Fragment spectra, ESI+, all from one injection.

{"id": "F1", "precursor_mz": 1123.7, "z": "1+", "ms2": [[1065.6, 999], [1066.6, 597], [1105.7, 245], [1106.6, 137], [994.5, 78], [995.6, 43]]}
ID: Ion formula probably C60H92N8NaO11+. The call may need more than this one scan. (p = 0.68). RT 954 s. CE 35.
Possible structures for C60H92N8O11 [M+Na]+ (probability): Aureobasidin A, CCC(C)C1NC(=O)C2CCCN2C(=O)C(Cc2ccccc2)N(C)C(=O)C(Cc2ccccc2)NC(=O)C(C(C)C)N(C)C(=O)C(C(C)CC)OC(=O)C(C(C)(C)O)N(C)C(=O)C(CC(C)C)NC(=O)C(C(C)C)N(C)C1=O, p=0.46; none of these, p=0.54

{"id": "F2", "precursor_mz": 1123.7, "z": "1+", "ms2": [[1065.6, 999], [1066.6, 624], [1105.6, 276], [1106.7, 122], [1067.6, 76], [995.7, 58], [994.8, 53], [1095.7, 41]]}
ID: Ion formula probably C60H92N8NaO11+. The call may need more than this one scan. (p = 0.68). RT 961 s. CE 35.
Possible structures for C60H92N8O11 [M+Na]+ (probability): Aureobasidin A, CCC(C)C1NC(=O)C2CCCN2C(=O)C(Cc2ccccc2)N(C)C(=O)C(Cc2ccccc2)NC(=O)C(C(C)C)N(C)C(=O)C(C(C)CC)OC(=O)C(C(C)(C)O)N(C)C(=O)C(CC(C)C)NC(=O)C(C(C)C)N(C)C1=O, p=0.46; none of these, p=0.54

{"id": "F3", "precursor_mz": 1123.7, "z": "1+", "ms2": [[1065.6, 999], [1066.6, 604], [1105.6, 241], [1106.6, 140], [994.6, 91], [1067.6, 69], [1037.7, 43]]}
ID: Ion formula probably C60H92N8NaO11+. The call may need more than this one scan. (p = 0.67). RT 962 s. CE 35.
Possible structures for C60H92N8O11 [M+Na]+ (probability): Aureobasidin A, CCC(C)C1NC(=O)C2CCCN2C(=O)C(Cc2ccccc2)N(C)C(=O)C(Cc2ccccc2)NC(=O)C(C(C)C)N(C)C(=O)C(C(C)CC)OC(=O)C(C(C)(C)O)N(C)C(=O)C(CC(C)C)NC(=O)C(C(C)C)N(C)C1=O, p=0.46; none of these, p=0.54

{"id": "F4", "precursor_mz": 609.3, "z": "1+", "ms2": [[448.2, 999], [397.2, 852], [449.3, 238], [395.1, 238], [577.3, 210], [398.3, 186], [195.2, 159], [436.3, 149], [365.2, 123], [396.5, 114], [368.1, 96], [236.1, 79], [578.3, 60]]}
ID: Tentatively Reserpine, COC(=O)C1C2CC3c4[nH]c5cc(OC)ccc5c4CCN3CC2CC(OC(=O)c2cc(OC)c(OC)c(OC)c2)C1OC (C33H40N2O9, [M+H]+). The call may need more than this one scan. (p = 0.54). RT 964 s. CE 35.
Possible structures for C33H40N2O9 [M+H]+ (probability): Reserpine, COC(=O)C1C2CC3c4[nH]c5cc(OC)ccc5c4CCN3CC2CC(OC(=O)c2cc(OC)c(OC)c(OC)c2)C1OC, p=0.54; Methoserpidine, COC(=O)C1C2CC3c4[nH]c5ccc(OC)cc5c4CCN3CC2CC(OC(=O)c2cc(OC)c(OC)c(OC)c2)C1OC, p=0.07; none of these, p=0.39

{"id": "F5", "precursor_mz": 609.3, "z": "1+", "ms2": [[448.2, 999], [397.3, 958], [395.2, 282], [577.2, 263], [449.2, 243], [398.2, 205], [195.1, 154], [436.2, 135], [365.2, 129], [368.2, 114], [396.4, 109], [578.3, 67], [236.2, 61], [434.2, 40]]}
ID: Tentatively Reserpine, COC(=O)C1C2CC3c4[nH]c5cc(OC)ccc5c4CCN3CC2CC(OC(=O)c2cc(OC)c(OC)c(OC)c2)C1OC (C33H40N2O9, [M+H]+). The call may need more than this one scan. (p = 0.53). RT 965 s. CE 35.
Possible structures for C33H40N2O9 [M+H]+ (probability): Reserpine, COC(=O)C1C2CC3c4[nH]c5cc(OC)ccc5c4CCN3CC2CC(OC(=O)c2cc(OC)c(OC)c(OC)c2)C1OC, p=0.53; Methoserpidine, COC(=O)C1C2CC3c4[nH]c5ccc(OC)cc5c4CCN3CC2CC(OC(=O)c2cc(OC)c(OC)c(OC)c2)C1OC, p=0.07; none of these, p=0.40

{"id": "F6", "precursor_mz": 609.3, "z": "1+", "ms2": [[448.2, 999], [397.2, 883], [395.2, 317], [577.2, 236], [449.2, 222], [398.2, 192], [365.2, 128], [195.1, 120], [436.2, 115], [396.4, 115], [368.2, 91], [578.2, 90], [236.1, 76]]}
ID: Tentatively Reserpine, COC(=O)C1C2CC3c4[nH]c5cc(OC)ccc5c4CCN3CC2CC(OC(=O)c2cc(OC)c(OC)c(OC)c2)C1OC (C33H40N2O9, [M+H]+). The call may need more than this one scan. (p = 0.53). RT 967 s. CE 35.
Possible structures for C33H40N2O9 [M+H]+ (probability): Reserpine, COC(=O)C1C2CC3c4[nH]c5cc(OC)ccc5c4CCN3CC2CC(OC(=O)c2cc(OC)c(OC)c(OC)c2)C1OC, p=0.53; Methoserpidine, COC(=O)C1C2CC3c4[nH]c5ccc(OC)cc5c4CCN3CC2CC(OC(=O)c2cc(OC)c(OC)c(OC)c2)C1OC, p=0.07; none of these, p=0.40

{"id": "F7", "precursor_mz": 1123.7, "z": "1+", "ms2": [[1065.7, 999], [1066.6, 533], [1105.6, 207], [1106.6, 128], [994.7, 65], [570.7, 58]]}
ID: Ion formula probably C60H92N8NaO11+. The call may need more than this one scan. (p = 0.70). RT 969 s. CE 35.
Possible structures for C60H92N8O11 [M+Na]+ (probability): Aureobasidin A, CCC(C)C1NC(=O)C2CCCN2C(=O)C(Cc2ccccc2)N(C)C(=O)C(Cc2ccccc2)NC(=O)C(C(C)C)N(C)C(=O)C(C(C)CC)OC(=O)C(C(C)(C)O)N(C)C(=O)C(CC(C)C)NC(=O)C(C(C)C)N(C)C1=O, p=0.46; none of these, p=0.54

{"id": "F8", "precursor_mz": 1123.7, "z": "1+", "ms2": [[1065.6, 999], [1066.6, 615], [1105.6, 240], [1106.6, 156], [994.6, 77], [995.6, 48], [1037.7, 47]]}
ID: Ion formula probably C60H92N8NaO11+. The call may need more than this one scan. RT 983 s. CE 35.

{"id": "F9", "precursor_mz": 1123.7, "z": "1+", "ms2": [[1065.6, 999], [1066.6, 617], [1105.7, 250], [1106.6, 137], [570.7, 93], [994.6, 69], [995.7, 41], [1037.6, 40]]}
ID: Ion formula probably C60H92N8NaO11+. The call may need more than this one scan. RT 985 s. CE 35.

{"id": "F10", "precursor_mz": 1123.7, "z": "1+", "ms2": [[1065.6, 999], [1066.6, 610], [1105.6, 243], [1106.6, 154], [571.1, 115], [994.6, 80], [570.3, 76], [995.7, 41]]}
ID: Ion formula probably C60H92N8NaO11+. The call may need more than this one scan. RT 1003 s. CE 35.

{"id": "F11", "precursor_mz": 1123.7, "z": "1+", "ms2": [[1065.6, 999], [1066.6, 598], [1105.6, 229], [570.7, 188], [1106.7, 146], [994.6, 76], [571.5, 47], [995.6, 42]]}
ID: Ion formula probably C60H92N8NaO11+. The call may need more than this one scan. (p = 0.66). RT 1018 s. CE 35.
Possible structures for C60H92N8O11 [M+Na]+ (probability): Aureobasidin A, CCC(C)C1NC(=O)C2CCCN2C(=O)C(Cc2ccccc2)N(C)C(=O)C(Cc2ccccc2)NC(=O)C(C(C)C)N(C)C(=O)C(C(C)CC)OC(=O)C(C(C)(C)O)N(C)C(=O)C(CC(C)C)NC(=O)C(C(C)C)N(C)C1=O, p=0.46; none of these, p=0.54

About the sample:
MS platform: LTQ-FT (Thermo Fisher Scientific)
Sample metadata: a blank or control run
Dataset: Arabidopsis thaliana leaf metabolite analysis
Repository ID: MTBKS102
